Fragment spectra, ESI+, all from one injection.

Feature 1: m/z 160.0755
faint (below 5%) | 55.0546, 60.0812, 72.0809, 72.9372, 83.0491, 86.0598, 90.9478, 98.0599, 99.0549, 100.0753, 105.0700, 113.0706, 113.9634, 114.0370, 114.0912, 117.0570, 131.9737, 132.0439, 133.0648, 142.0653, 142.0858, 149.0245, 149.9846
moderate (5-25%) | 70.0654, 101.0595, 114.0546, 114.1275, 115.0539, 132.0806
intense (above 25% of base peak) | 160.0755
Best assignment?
Likely formula C10H9NO ([M+H]+, ion C10H10NO+). Retention 26 s.

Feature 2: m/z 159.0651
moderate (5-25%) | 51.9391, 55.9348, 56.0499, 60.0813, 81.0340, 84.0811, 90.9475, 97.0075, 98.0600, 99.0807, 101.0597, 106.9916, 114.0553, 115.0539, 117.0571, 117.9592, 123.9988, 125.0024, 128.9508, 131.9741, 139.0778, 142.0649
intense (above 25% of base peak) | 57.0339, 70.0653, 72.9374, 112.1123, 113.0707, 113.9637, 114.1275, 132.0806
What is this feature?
Small ions: 114.0553 C5H8NO2+, 113.0707 C5H9N2O+, 101.0597 C5H9O2+, 99.0807 C6H11O+, 98.0600 C5H8NO+, 81.0340 C5H5O+, 57.0339 C3H5O+, 56.0499 C3H6N+. Retention 29 s.

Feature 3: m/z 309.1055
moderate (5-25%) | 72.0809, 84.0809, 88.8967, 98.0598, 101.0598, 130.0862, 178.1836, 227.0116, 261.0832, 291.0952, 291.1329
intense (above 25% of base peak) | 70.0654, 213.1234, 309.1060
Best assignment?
Tentative composition C12H18N2NaO6+. This ion alone may not settle the call. Estimated probability 0.76. Retention 27 s.
Peaks:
m/z 70.0654 C4H8N+
m/z 72.0809 C4H10N+
m/z 84.0809 C5H10N+
m/z 98.0598 C5H8NO+
m/z 101.0598 C5H9O2+
m/z 130.0862 C6H12NO2+
m/z 213.1234 C10H17N2O3+
m/z 291.0952 C12H16N2NaO5+
m/z 309.1060 C12H18N2NaO6+ precursor

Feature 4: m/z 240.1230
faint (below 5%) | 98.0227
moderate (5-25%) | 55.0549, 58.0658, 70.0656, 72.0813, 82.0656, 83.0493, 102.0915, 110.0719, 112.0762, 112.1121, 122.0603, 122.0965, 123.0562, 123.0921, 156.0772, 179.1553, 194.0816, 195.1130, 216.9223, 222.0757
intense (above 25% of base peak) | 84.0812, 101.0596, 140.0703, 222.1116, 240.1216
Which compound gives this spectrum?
Ion formula C12H18NO4+; adduct and structure open. A better scan would help confirm this. Estimated probability 0.92. Retention 31 s.
Peaks:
m/z 55.0549 C4H7+
m/z 58.0658 C3H8N+
m/z 70.0656 C4H8N+
m/z 72.0813 C4H10N+
m/z 82.0656 C5H8N+
m/z 83.0493 C5H7O+
m/z 84.0812 C5H10N+
m/z 98.0227 C4H4NO2+
m/z 101.0596 C5H9O2+
m/z 102.0915 C5H12NO+
m/z 112.0762 C6H10NO+
m/z 112.1121 C7H14N+
m/z 122.0603 C7H8NO+
m/z 122.0965 C8H12N+
m/z 140.0703 C7H10NO2+
m/z 194.0816 C10H12NO3+
m/z 222.1116 C12H16NO3+
m/z 240.1216 C12H18NO4+ precursor

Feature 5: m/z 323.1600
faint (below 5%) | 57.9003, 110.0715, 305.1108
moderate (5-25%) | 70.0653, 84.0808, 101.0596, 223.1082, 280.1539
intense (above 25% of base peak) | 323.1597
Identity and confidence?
Tentative composition C16H23N2O5+. This ion alone may not settle the call. Estimated probability 0.55. Retention 29 s.
Peaks:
m/z 70.0653 C4H8N+
m/z 84.0808 C5H10N+
m/z 101.0596 C5H9O2+
m/z 223.1082 C11H15N2O3+
m/z 280.1539 C15H22NO4+
m/z 323.1597 C16H23N2O5+ precursor

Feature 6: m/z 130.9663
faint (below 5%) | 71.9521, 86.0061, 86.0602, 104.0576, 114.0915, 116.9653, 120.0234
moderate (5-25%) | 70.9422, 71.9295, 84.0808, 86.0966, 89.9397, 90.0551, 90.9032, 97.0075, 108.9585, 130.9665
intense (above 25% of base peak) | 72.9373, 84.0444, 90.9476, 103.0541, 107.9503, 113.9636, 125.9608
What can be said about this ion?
Reads as iron adduct ion (FeC2H5NO2+). Estimated probability 0.97. Retention 31 s.

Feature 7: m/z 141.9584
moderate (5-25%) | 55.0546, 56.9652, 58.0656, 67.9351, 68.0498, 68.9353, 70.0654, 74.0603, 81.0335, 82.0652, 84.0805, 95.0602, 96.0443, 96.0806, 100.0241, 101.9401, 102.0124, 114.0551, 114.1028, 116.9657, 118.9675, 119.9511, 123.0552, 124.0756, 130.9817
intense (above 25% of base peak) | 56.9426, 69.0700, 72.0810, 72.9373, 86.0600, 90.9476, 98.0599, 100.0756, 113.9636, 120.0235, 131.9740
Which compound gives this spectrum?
Reads as iron adduct ion (FeC3H4NO2+). A better scan would help confirm this. Estimated probability 0.94. Retention 26 s.

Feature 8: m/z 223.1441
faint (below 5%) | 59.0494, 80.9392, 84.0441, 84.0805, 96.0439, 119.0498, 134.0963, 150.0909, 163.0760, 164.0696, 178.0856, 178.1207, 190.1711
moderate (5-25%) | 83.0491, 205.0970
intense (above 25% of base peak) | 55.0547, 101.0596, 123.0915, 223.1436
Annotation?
Tentative composition C12H19N2O2+. Estimated probability 0.84. Retention 30 s.
Peaks:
m/z 55.0547 C4H7+
m/z 59.0494 C3H7O+
m/z 83.0491 C5H7O+
m/z 101.0596 C5H9O2+
m/z 123.0915 C7H11N2+
m/z 223.1436 C12H19N2O2+ precursor

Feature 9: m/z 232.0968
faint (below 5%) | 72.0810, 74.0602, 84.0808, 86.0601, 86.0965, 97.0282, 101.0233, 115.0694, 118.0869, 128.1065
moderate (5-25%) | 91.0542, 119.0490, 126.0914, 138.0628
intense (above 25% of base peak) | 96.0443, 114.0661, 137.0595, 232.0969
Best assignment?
Tentative composition C13H14NO3+. Estimated probability 0.58. Retention 31 s.
Peaks:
m/z 91.0542 C7H7+
m/z 96.0443 C5H6NO+
m/z 119.0490 C8H7O+
m/z 137.0595 C8H9O2+
m/z 232.0969 C13H14NO3+ precursor
Candidates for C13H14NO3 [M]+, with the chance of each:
Oc1ccc[n+](CCc2ccc(O)c(O)c2)c1 (in silico): 18%
something else: 82%

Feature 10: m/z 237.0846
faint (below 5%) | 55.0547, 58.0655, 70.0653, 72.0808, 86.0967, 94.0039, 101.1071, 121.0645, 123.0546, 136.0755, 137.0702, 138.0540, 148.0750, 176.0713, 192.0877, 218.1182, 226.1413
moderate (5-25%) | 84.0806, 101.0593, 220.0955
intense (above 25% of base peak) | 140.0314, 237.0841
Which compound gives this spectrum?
Tentative composition C9H14N2NaO4+. Estimated probability 0.70. Retention 28 s.
Peaks:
m/z 55.0547 C4H7+
m/z 58.0655 C3H8N+
m/z 70.0653 C4H8N+
m/z 72.0808 C4H10N+
m/z 84.0806 C5H10N+
m/z 86.0967 C5H12N+
m/z 101.0593 C5H9O2+
m/z 101.1071 C5H13N2+
m/z 121.0645 C8H9O+
m/z 123.0546 C6H7N2O+
m/z 136.0755 C8H10NO+
m/z 137.0702 C7H9N2O+
m/z 138.0540 C7H8NO2+
m/z 140.0314 C4H7NNaO3+
m/z 148.0750 C9H10NO+
m/z 237.0841 C9H14N2NaO4+ precursor

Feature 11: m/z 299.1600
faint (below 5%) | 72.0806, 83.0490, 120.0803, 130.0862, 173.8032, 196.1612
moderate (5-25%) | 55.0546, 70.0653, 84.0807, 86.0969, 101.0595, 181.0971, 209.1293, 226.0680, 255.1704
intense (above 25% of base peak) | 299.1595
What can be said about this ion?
Tentative composition C14H23N2O5+. Estimated probability 0.84. Retention 29 s.
Peaks:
m/z 55.0546 C4H7+
m/z 70.0653 C4H8N+
m/z 72.0806 C4H10N+
m/z 83.0490 C5H7O+
m/z 84.0807 C5H10N+
m/z 86.0969 C5H12N+
m/z 101.0595 C5H9O2+
m/z 120.0803 C8H10N+
m/z 130.0862 C6H12NO2+
m/z 181.0971 C9H13N2O2+
m/z 209.1293 C11H17N2O2+
m/z 255.1704 C13H23N2O3+
m/z 299.1595 C14H23N2O5+ precursor

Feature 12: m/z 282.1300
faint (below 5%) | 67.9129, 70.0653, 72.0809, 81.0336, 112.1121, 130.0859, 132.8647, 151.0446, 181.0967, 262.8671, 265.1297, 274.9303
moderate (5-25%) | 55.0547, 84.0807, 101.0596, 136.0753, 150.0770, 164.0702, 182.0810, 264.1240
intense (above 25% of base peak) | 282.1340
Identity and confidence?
Small ions: 150.0770 C6H8N5+, 130.0859 C6H12NO2+, 112.1121 C7H14N+, 101.0596 C5H9O2+, 84.0807 C5H10N+, 81.0336 C5H5O+, 72.0809 C4H10N+, 70.0653 C4H8N+, 55.0547 C4H7+. Retention 26 s.

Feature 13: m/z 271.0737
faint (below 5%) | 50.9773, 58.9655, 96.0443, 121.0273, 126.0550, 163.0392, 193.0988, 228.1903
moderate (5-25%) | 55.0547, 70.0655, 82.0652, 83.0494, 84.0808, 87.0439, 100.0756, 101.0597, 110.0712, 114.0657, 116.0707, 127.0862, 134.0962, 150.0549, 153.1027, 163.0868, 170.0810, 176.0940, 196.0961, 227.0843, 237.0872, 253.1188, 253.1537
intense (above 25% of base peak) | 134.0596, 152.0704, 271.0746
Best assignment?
Tentative composition C11H15N2O4S+. Estimated probability 0.72. Retention 27 s.
Peaks:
m/z 55.0547 C4H7+
m/z 70.0655 C4H8N+
m/z 82.0652 C5H8N+
m/z 83.0494 C5H7O+
m/z 84.0808 C5H10N+
m/z 87.0439 C4H7O2+
m/z 96.0443 C5H6NO+
m/z 100.0756 C5H10NO+
m/z 101.0597 C5H9O2+
m/z 116.0707 C5H10NO2+
m/z 126.0550 C6H8NO2+
m/z 127.0862 C6H11N2O+
m/z 134.0596 C8H8NO+
m/z 134.0962 C9H12N+
m/z 150.0549 C8H8NO2+
m/z 152.0704 C8H10NO2+
m/z 153.1027 C8H13N2O+
m/z 163.0392 C9H7O3+
m/z 163.0868 C9H11N2O+
m/z 170.0810 C8H12NO3+
m/z 176.0940 C10H12N2O+•
m/z 196.0961 C10H14NO3+
m/z 227.0843 C10H15N2O2S+
m/z 237.0872 C11H13N2O4+
m/z 271.0746 C11H15N2O4S+ precursor
Candidates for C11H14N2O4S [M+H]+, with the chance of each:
Cc1ncc(CO)c(C2NC(C(=O)O)CS2)c1O: 33%
something else: 67%

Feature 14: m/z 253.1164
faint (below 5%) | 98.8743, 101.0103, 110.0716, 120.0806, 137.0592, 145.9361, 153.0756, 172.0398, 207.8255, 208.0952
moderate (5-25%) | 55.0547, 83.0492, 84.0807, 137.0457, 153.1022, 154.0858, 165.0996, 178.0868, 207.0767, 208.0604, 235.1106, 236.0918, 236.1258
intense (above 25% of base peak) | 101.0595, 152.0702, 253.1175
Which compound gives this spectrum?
Neutral losses: CH3NO to 208.0952. Small ions: 154.0858 C8H12NO2+, 153.1022 C8H13N2O+, 152.0702 C8H10NO2+, 120.0806 C8H10N+, 110.0716 C5H8N3+, 101.0595 C5H9O2+, 84.0807 C5H10N+, 83.0492 C5H7O+, 55.0547 C4H7+. Retention 30 s.

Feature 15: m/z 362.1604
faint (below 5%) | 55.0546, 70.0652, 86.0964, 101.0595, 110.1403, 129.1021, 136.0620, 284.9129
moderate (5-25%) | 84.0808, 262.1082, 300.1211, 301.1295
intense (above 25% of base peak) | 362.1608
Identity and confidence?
Small ions: 136.0620 C5H6N5+, 129.1021 C6H13N2O+, 101.0595 C5H9O2+, 86.0964 C5H12N+, 84.0808 C5H10N+, 70.0652 C4H8N+, 55.0546 C4H7+. Retention 27 s.

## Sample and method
Organism or sample type: Rattus
Mass spectrometer: Q Exactive
Preparation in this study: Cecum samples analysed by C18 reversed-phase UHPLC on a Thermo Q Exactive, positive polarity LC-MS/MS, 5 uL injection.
Material: cecum
Method: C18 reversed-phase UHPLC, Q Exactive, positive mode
Study: SEED - Rat Cecum
Keywords: SEED, CMI, rat, cecum
